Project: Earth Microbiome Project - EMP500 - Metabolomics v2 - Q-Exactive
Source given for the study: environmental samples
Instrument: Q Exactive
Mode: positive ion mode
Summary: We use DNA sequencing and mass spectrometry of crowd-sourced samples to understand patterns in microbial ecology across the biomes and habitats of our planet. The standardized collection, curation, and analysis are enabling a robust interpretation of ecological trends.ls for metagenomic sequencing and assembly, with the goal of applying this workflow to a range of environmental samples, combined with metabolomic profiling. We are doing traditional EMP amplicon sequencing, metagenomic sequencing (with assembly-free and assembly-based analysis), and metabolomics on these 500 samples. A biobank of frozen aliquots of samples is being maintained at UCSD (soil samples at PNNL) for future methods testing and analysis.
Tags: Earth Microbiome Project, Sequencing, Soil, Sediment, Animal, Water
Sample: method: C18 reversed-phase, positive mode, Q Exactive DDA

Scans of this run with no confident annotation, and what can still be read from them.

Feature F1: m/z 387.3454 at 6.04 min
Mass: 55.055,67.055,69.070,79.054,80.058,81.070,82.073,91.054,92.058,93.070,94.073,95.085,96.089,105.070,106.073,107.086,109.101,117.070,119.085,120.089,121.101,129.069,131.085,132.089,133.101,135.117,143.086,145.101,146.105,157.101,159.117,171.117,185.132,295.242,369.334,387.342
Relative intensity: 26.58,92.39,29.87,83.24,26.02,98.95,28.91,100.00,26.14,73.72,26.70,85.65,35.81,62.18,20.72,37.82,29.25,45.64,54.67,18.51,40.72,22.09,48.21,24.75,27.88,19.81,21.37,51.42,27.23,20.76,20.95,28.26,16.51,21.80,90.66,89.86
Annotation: Ion formula C26H44NO+; adduct and structure open. The selected precursor is its M+1 isotope peak. (p = 0.91)

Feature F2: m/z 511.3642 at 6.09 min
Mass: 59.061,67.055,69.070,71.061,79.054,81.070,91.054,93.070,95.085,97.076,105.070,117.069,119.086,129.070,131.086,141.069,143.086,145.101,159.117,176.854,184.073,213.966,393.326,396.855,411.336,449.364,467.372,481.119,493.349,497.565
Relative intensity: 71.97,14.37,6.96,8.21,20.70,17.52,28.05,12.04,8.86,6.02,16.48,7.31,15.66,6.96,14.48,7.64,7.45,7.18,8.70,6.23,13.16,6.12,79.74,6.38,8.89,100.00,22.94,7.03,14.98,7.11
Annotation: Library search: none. Tentative formulas, best first: C30H47N4O3+ (score 0.15, explains 83%). Low-mass fragments fit 159.117 C12H15+, 145.101 C11H13+, 143.086 C11H11+, 131.086 C10H11+, 119.086 C9H11+, 105.070 C8H9+, 97.076 C5H9N2+, 95.085 C7H11+, 93.070 C7H9+, 91.054 C7H7+, 81.070 C6H9+, 79.054 C6H7+, 71.061 C3H7N2+, 69.070 C5H9+, 67.055 C5H7+, 59.061 C2H7N2+.

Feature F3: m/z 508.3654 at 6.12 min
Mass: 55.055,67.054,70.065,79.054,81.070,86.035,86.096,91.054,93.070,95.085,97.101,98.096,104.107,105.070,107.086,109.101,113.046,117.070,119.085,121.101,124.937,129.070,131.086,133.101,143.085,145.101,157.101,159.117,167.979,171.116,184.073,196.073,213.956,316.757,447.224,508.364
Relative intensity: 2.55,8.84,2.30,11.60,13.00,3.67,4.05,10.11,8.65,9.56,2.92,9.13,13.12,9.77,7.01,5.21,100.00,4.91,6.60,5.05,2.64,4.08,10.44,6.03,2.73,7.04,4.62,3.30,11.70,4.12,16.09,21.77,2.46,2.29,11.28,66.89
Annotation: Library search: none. Formula: undetermined. Low-mass fragments fit 145.101 C11H13+, 133.101 C10H13+, 131.086 C10H11+, 119.085 C9H11+, 109.101 C8H13+, 107.086 C8H11+, 105.070 C8H9+, 104.107 C5H14NO+, 98.096 C6H12N+, 95.085 C7H11+, 93.070 C7H9+, 91.054 C7H7+, 81.070 C6H9+, 79.054 C6H7+, 67.054 C5H7+.

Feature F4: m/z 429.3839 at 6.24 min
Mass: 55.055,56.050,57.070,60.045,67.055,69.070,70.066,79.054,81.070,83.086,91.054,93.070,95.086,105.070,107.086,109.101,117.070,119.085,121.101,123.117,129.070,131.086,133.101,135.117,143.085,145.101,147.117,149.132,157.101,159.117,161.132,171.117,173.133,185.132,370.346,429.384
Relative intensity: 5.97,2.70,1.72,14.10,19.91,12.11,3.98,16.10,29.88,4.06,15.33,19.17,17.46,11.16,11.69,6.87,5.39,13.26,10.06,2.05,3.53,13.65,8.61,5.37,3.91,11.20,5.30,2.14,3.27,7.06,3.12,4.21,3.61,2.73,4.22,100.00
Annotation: Ion formula probably C28H49N2O+. (p = 0.78).
Peaks: 55.055 C4H7+; 56.050 C3H6N+; 57.070 C4H9+; 60.045 C2H6NO+; 67.055 C5H7+; 69.070 C5H9+; 70.066 C4H8N+; 79.054 C6H7+; 81.070 C6H9+; 83.086 C6H11+; 91.054 C7H7+; 93.070 C7H9+; 95.086 C7H11+; 105.070 C8H9+; 107.086 C8H11+; 109.101 C8H13+; 117.070 C9H9+; 119.085 C9H11+; 123.117 C9H15+; 129.070 C10H9+; 131.086 C10H11+; 133.101 C10H13+; 135.117 C10H15+; 143.085 C11H11+; 145.101 C11H13+; 147.117 C11H15+; 149.132 C11H17+; 157.101 C12H13+; 159.117 C12H15+; 161.132 C12H17+; 171.117 C13H15+; 173.133 C13H17+; 185.132 C14H17+; 370.346 C26H44N+ (loss of C2H5NO); 429.384 C28H49N2O+ (precursor)

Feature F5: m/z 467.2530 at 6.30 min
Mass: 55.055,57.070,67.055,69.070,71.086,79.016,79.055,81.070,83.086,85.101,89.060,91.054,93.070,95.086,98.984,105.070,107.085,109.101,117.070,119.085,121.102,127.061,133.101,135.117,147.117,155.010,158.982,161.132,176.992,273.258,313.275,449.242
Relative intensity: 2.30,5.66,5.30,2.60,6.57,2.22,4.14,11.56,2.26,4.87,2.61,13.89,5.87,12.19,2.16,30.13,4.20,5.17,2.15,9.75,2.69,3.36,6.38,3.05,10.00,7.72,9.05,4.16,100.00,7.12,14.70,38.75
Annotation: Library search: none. Tentative formulas, best first: C23H41NaO6P+ (score 0.35, explains 87%). Losses from the precursor: H2O to 449.242. Low-mass fragments fit 147.117 C11H15+, 133.101 C10H13+, 119.085 C9H11+, 109.101 C8H13+, 105.070 C8H9+, 95.086 C7H11+, 93.070 C7H9+, 91.054 C7H7+, 81.070 C6H9+, 71.086 C5H11+, 67.055 C5H7+.

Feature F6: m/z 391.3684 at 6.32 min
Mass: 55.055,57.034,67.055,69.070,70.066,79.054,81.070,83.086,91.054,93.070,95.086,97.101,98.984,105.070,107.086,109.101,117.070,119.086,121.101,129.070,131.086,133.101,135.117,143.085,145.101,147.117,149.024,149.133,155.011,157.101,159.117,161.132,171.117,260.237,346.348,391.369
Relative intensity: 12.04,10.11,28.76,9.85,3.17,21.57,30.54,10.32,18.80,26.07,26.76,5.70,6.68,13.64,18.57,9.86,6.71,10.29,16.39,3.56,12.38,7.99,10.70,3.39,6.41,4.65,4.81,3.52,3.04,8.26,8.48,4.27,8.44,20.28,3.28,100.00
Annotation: Ion formula probably C25H47N2O+. (p = 0.53).
Peaks: 55.055 C4H7+; 57.034 C3H5O+; 67.055 C5H7+; 69.070 C5H9+; 70.066 C4H8N+; 79.054 C6H7+; 81.070 C6H9+; 83.086 C6H11+; 91.054 C7H7+; 93.070 C7H9+; 95.086 C7H11+; 97.101 C7H13+; 105.070 C8H9+; 107.086 C8H11+; 109.101 C8H13+; 117.070 C9H9+; 119.086 C9H11+; 129.070 C10H9+; 131.086 C10H11+; 133.101 C10H13+; 135.117 C10H15+; 143.085 C11H11+; 145.101 C11H13+; 147.117 C11H15+; 149.133 C11H17+; 157.101 C12H13+; 159.117 C12H15+; 161.132 C12H17+; 171.117 C13H15+; 260.237 C18H30N+; 346.348 C24H44N+ (loss of CH3NO); 391.369 C25H47N2O+ (precursor)

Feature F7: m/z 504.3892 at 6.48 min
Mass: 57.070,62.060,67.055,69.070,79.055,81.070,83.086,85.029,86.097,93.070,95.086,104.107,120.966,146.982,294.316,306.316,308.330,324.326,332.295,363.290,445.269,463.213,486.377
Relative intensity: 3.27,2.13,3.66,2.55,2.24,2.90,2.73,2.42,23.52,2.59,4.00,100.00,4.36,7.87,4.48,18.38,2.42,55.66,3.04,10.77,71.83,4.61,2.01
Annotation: Ion formula probably C27H54NO7+. (p = 0.80).
Peaks: 86.097 C5H12N+; 104.107 C5H14NO+; 294.316 C20H40N+; 306.316 C21H40N+; 324.326 C21H42NO+

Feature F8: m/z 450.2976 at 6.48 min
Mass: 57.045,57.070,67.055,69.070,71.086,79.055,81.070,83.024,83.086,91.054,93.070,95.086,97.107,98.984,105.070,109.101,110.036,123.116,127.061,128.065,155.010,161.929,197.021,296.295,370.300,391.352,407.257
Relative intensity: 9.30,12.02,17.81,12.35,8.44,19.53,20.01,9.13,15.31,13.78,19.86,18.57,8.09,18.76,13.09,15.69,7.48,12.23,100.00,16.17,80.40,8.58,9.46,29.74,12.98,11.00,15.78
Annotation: Ion formula probably C22H45NO6P+. Another ion of the same compound would help confirm this. (p = 0.86).
Peaks: 57.070 C4H9+; 67.055 C5H7+; 69.070 C5H9+; 71.086 C5H11+; 79.055 C6H7+; 81.070 C6H9+; 83.086 C6H11+; 91.054 C7H7+; 93.070 C7H9+; 95.086 C7H11+; 98.984 H4O4P+; 105.070 C8H9+; 109.101 C8H13+; 123.116 C9H15+; 155.010 C3H8O5P+; 197.021 C5H10O6P+; 296.295 C19H38NO+; 407.257 C20H40O6P+ (loss of C2H5N)

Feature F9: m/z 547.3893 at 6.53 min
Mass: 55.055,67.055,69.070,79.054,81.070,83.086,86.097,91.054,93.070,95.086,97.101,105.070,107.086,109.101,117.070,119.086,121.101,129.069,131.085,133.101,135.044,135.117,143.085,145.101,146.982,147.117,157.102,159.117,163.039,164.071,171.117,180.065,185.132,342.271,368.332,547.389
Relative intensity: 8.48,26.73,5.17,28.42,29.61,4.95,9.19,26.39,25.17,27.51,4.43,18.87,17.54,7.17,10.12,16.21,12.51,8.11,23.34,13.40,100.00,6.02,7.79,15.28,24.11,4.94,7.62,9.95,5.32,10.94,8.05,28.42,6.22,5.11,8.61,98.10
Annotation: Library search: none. Tentative formulas, best first: C35H51N2O3+ (score 0.70, explains 95%). If right, neutral C35H50N2O3, [M+H]+. Under C35H51N2O3+: assigned ions: 368.332 C26H42N+, 185.132 C14H17+, 180.065 C9H10NO3+, 171.117 C13H15+, 164.071 C9H10NO2+, 163.039 C9H7O3+, 159.117 C12H15+, 157.102 C12H13+, 147.117 C11H15+, 145.101 C11H13+, 143.085 C11H11+, 135.117 C10H15+, 135.044 C8H7O2+, 133.101 C10H13+, 131.085 C10H11+, 129.069 C10H9+, 119.086 C9H11+, 117.070 C9H9+, 109.101 C8H13+, 107.086 C8H11+, 105.070 C8H9+, 97.101 C7H13+, 95.086 C7H11+, 93.070 C7H9+, 91.054 C7H7+, 86.097 C5H12N+, 83.086 C6H11+, 81.070 C6H9+, 79.054 C6H7+, 69.070 C5H9+, 67.055 C5H7+, 55.055 C4H7+.

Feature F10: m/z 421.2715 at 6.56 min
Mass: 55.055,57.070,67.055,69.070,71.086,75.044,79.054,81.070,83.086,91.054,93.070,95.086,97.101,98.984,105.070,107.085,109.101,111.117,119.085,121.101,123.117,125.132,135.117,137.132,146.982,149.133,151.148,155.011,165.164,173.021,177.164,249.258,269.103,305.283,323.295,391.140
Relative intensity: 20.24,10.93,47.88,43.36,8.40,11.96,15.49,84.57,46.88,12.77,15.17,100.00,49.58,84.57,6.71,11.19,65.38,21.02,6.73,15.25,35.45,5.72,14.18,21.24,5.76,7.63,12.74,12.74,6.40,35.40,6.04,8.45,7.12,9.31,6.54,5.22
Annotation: Ion formula probably C26H38NaO3+. Another ion of the same compound would help confirm this. (p = 0.60).
Peaks: 55.055 C4H7+; 57.070 C4H9+; 67.055 C5H7+; 69.070 C5H9+; 71.086 C5H11+; 75.044 C3H7O2+; 79.054 C6H7+; 81.070 C6H9+; 83.086 C6H11+; 91.054 C7H7+; 93.070 C7H9+; 95.086 C7H11+; 97.101 C7H13+; 105.070 C8H9+; 107.085 C8H11+; 109.101 C8H13+; 111.117 C8H15+; 119.085 C9H11+; 123.117 C9H15+; 125.132 C9H17+; 135.117 C10H15+; 137.132 C10H17+; 149.133 C11H17+; 151.148 C11H19+; 165.164 C12H21+; 173.021 C8H6NaO3+; 177.164 C13H21+; 249.258 C18H33+

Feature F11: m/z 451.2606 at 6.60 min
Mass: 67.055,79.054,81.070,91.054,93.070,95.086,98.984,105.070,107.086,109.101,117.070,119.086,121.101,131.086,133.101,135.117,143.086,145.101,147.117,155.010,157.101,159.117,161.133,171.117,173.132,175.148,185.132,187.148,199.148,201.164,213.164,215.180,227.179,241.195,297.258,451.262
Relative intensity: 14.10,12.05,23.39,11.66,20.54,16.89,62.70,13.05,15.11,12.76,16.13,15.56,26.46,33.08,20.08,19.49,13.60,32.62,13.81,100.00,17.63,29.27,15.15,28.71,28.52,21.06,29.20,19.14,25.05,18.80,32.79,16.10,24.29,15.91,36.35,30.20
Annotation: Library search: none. Tentative formulas, best first: C25H40O5P+ (score 0.32, explains 100%). Low-mass fragments fit 173.132 C13H17+, 171.117 C13H15+, 161.133 C12H17+, 159.117 C12H15+, 157.101 C12H13+, 147.117 C11H15+, 145.101 C11H13+, 143.086 C11H11+, 135.117 C10H15+, 133.101 C10H13+, 131.086 C10H11+, 119.086 C9H11+, 117.070 C9H9+, 109.101 C8H13+, 107.086 C8H11+, 105.070 C8H9+, 95.086 C7H11+, 93.070 C7H9+, 91.054 C7H7+, 81.070 C6H9+, 79.054 C6H7+, 67.055 C5H7+.

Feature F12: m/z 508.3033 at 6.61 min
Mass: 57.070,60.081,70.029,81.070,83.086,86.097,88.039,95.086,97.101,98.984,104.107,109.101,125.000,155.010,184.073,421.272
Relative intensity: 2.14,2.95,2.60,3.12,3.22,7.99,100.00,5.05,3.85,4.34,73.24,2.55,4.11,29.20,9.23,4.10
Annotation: Ion formula probably C24H47NO8P+. (p = 0.81).
Peaks: 86.097 C5H12N+; 88.039 C3H6NO2+; 95.086 C7H11+; 98.984 H4O4P+; 104.107 C5H14NO+; 125.000 C2H6O4P+; 155.010 C3H8O5P+; 184.073 C5H15NO4P+; 421.272 C21H42O6P+ (loss of C3H5NO2)

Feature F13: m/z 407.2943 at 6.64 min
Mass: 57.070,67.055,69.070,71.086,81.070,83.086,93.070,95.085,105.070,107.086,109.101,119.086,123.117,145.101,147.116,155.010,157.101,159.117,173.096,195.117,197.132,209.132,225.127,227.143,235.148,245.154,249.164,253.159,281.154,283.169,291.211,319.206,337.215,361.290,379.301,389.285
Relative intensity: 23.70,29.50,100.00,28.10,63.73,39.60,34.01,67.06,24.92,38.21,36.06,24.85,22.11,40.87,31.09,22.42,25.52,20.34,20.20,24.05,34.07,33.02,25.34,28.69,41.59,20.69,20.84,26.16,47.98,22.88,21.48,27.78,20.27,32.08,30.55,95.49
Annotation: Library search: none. Formula: undetermined. Losses from the precursor: CH2O2 to 361.290. Low-mass fragments fit 159.117 C12H15+, 157.101 C12H13+, 147.116 C11H15+, 145.101 C11H13+, 123.117 C9H15+, 119.086 C9H11+, 109.101 C8H13+, 107.086 C8H11+, 105.070 C8H9+, 95.085 C7H11+, 93.070 C7H9+, 83.086 C6H11+, 81.070 C6H9+, 71.086 C5H11+, 69.070 C5H9+, 67.055 C5H7+.

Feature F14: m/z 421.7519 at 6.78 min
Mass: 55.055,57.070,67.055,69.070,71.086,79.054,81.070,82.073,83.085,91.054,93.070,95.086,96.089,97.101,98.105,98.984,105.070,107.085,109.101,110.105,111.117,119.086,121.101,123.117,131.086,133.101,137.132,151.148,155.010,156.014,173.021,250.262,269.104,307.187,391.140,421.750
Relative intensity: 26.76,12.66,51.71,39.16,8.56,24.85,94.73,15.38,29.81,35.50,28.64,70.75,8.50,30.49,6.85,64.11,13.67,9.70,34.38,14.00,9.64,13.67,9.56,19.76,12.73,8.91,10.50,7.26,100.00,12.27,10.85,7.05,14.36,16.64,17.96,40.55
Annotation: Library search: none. Formula: undetermined. Low-mass fragments fit 137.132 C10H17+, 133.101 C10H13+, 131.086 C10H11+, 123.117 C9H15+, 119.086 C9H11+, 111.117 C8H15+, 109.101 C8H13+, 107.085 C8H11+, 105.070 C8H9+, 97.101 C7H13+, 95.086 C7H11+, 93.070 C7H9+, 91.054 C7H7+, 83.085 C6H11+, 81.070 C6H9+, 79.054 C6H7+, 71.086 C5H11+, 69.070 C5H9+, 67.055 C5H7+, 57.070 C4H9+.

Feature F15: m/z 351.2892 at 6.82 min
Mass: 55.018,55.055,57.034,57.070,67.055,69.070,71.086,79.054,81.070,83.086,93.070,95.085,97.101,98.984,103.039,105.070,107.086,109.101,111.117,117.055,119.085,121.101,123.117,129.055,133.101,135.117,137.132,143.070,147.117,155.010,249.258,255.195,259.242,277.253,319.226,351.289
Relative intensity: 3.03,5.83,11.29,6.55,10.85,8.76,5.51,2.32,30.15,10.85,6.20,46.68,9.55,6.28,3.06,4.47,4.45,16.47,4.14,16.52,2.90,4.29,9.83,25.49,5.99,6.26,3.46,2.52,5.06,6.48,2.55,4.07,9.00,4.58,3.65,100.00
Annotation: Ion C22H39O3+, likely [M+H-H2O]+ of C22H40O4; structure open. Class: Glycerolipids. (p = 0.74).
Peaks: 55.018 C3H3O+; 55.055 C4H7+; 57.034 C3H5O+; 57.070 C4H9+; 67.055 C5H7+; 69.070 C5H9+; 71.086 C5H11+; 79.054 C6H7+; 81.070 C6H9+; 83.086 C6H11+; 93.070 C7H9+; 95.085 C7H11+; 97.101 C7H13+; 103.039 C4H7O3+; 105.070 C8H9+; 107.086 C8H11+; 109.101 C8H13+; 111.117 C8H15+; 117.055 C5H9O3+; 119.085 C9H11+; 123.117 C9H15+; 129.055 C6H9O3+; 133.101 C10H13+; 135.117 C10H15+; 137.132 C10H17+; 143.070 C7H11O3+; 147.117 C11H15+; 249.258 C18H33+; 255.195 C15H27O3+ (loss of C7H12); 259.242 C19H31+ (loss of C3H8O3); 277.253 C19H33O+ (loss of C3H6O2); 351.289 C22H39O3+ (precursor)

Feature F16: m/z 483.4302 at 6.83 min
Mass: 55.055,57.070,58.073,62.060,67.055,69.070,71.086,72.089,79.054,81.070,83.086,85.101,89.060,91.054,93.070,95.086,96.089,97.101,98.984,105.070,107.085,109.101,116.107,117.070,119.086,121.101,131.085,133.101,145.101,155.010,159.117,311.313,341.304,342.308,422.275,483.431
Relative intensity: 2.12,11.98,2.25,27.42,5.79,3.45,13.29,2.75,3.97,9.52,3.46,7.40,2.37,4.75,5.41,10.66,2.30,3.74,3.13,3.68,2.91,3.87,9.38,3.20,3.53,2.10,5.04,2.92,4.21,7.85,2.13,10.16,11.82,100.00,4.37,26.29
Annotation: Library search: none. Formula: undetermined. Low-mass fragments fit 131.085 C10H11+, 116.107 C6H14NO+, 95.086 C7H11+, 93.070 C7H9+, 85.101 C6H13+, 81.070 C6H9+, 71.086 C5H11+, 67.055 C5H7+, 62.060 C2H8NO+, 57.070 C4H9+.
